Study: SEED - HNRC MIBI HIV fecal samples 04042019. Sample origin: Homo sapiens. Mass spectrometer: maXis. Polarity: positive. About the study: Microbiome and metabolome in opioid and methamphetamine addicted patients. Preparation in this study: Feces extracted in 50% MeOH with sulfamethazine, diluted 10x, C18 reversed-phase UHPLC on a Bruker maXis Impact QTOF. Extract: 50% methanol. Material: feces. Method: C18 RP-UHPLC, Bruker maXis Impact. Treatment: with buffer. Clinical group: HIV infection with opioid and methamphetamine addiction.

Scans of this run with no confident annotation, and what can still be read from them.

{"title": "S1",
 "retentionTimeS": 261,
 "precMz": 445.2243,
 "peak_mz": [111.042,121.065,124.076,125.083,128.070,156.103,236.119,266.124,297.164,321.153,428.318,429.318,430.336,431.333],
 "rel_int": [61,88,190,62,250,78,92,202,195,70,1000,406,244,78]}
Low-mass fragments fit 124.076 C7H10NO+, 121.065 C8H9O+. Formula: undetermined. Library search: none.

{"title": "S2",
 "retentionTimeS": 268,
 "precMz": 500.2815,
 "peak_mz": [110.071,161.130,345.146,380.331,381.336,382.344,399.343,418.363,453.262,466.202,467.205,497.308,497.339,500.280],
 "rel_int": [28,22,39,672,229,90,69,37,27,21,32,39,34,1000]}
Ion formula probably C27H43NNaO4S+.

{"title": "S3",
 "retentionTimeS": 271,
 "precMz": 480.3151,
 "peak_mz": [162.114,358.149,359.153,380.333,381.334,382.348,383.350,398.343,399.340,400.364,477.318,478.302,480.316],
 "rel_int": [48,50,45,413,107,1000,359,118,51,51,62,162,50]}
Ion formula probably C27H46NO4S+. This scan alone may not settle the call.

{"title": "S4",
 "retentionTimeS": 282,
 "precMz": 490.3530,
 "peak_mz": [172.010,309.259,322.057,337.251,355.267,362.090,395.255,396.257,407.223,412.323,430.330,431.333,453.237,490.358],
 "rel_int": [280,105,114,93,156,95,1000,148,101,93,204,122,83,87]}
Ion formula probably C29H48NO5+.

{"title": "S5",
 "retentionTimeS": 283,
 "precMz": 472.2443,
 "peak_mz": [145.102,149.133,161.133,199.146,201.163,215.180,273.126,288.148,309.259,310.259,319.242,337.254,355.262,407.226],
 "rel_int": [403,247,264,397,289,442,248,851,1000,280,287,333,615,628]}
Low-mass fragments fit 161.133 C12H17+, 149.133 C11H17+. Formula: undetermined. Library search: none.

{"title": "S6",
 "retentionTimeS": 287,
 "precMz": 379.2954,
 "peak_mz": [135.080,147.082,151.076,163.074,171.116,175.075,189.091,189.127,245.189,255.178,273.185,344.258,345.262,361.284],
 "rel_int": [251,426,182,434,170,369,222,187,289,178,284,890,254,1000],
 "ion": ["C9H11O+","","","C10H11O2+","C13H15+","C11H11O2+","C12H13O2+","C13H17O+","C17H25O+","","","C22H34NO2+ (H2O + NH3 lost)","","C22H37N2O2+ (H2O lost)"]}
Ion formula probably C22H39N2O3+. Estimated probability 0.54.

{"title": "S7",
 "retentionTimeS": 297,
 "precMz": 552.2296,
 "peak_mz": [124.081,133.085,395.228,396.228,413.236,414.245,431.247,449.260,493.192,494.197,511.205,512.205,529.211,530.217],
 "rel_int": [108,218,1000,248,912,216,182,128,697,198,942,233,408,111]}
Formula candidates: C20H40N3NaO11P+ (68% of fragment height). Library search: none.

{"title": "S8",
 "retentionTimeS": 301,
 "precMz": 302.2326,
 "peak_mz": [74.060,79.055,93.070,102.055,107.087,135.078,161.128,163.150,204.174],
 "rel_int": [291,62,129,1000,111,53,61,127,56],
 "ion": ["C3H8NO+","C6H7+","C7H9+","C4H8NO2+","","","","","C14H22N+ (C2H10O4 lost)"]}
Ion C16H32NO4+, likely [M+H]+ of C16H31NO4; structure open. Likely class: Carboxylic acids and derivatives. Estimated probability 0.75.

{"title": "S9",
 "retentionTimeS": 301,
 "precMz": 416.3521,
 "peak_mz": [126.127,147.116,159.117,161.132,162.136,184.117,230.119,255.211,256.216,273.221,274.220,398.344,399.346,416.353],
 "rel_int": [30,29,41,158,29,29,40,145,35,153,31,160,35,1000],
 "ion": ["C8H16N+","C11H15+","C12H15+","C12H17+","","","","C19H27+","","C19H29O+","","","","C27H46NO2+ precursor"]}
Likely Tomatidine, CC1CCC2(NC1)OC1CC3C4CCC5CC(O)CCC5(C)C4CCC3(C)C1C2C (C27H45NO2, [M+H]+). Likely class: Steroids and steroid derivatives. Estimated probability 0.88.
Ranked candidates for C27H45NO2 [M+H]+: Tomatidine, CC1CCC2(NC1)OC1CC3C4CCC5CC(O)CCC5(C)C4CCC3(C)C1C2C (0.88); something else (0.12)

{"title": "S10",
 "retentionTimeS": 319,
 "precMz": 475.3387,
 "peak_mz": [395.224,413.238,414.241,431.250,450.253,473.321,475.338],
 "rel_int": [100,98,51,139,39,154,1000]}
The ion is C27H48NaO5+. Another ion of the same compound would help confirm this.

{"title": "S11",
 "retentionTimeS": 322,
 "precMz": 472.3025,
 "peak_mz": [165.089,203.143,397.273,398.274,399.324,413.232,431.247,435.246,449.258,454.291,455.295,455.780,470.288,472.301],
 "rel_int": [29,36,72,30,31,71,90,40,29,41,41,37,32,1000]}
Ion formula probably C26H43NNaO5+.

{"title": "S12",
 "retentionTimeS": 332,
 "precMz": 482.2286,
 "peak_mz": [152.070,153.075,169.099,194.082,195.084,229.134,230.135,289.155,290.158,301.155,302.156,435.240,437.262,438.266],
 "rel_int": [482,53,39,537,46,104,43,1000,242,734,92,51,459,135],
 "ion": ["C8H10NO2+","","","","","C14H17N2O+","","C16H21N2O3+","","C17H21N2O3+","","","",""]}
Ion C26H32N3O6+, likely [M+H]+ of C26H31N3O6; structure open. Estimated probability 0.87.

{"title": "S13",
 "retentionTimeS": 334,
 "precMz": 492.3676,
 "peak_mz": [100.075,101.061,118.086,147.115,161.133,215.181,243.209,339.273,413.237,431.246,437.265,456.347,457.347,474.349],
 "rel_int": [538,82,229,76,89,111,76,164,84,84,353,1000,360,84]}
Neutral losses: 2 H2O to 456.347. Low-mass fragments fit 118.086 C5H12NO2+, 100.075 C5H10NO+. Formula: undetermined. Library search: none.

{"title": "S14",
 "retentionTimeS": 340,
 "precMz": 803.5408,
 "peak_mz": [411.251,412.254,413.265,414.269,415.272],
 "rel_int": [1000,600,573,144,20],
 "ion": ["","","C24H38NaO4+","",""]}
Ion formula probably C48H76NaO8+. This scan alone may not settle the call. Estimated probability 0.85.

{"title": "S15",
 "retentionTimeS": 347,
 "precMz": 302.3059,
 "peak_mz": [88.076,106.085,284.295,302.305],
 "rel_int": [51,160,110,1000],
 "ion": ["","","C18H38NO+ (H2O lost)","C18H40NO2+ precursor"]}
The ion is C18H40NO2+. Estimated probability 1.00.
